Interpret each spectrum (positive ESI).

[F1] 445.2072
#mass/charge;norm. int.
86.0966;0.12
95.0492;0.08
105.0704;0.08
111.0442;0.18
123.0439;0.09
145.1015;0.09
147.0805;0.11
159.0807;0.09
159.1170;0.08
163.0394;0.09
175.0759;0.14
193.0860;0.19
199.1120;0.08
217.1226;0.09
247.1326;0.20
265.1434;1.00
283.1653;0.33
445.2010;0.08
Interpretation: Precursor loses C6H12O6 to 265.1434. By mass alone: 145.1015 C11H13+, 111.0442 C6H7O2+, 105.0704 C8H9+, 95.0492 C6H7O+, 86.0966 C5H12N+. Elutes at 8.2 min.

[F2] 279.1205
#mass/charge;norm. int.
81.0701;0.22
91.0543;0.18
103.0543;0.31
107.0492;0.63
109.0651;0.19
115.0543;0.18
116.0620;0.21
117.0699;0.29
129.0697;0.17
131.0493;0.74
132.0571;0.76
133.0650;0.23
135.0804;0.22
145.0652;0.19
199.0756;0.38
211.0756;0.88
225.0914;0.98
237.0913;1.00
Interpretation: By mass alone: 135.0804 C9H11O+, 117.0699 C9H9+, 107.0492 C7H7O+, 103.0543 C8H7+, 81.0701 C6H9+. Elutes at 8.3 min.

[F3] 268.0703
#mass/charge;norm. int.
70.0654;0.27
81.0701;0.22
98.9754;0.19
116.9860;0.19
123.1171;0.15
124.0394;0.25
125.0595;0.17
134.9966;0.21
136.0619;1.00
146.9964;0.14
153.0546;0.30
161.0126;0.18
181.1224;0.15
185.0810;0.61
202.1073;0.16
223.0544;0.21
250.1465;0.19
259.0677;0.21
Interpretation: By mass alone: 136.0619 C5H6N5+, 124.0394 C6H6NO2+, 81.0701 C6H9+, 70.0654 C4H8N+. Elutes at 8.0 min.

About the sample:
Organism: Solanum lycopersicum
Mass spectrometer: Q Exactive
Run details: material: Locular Tissue; extract: methanol-water (1:1); method: Scherzo column, positive ESI, Q Exactive
Data set: Tomato Endophyte Positive Mode
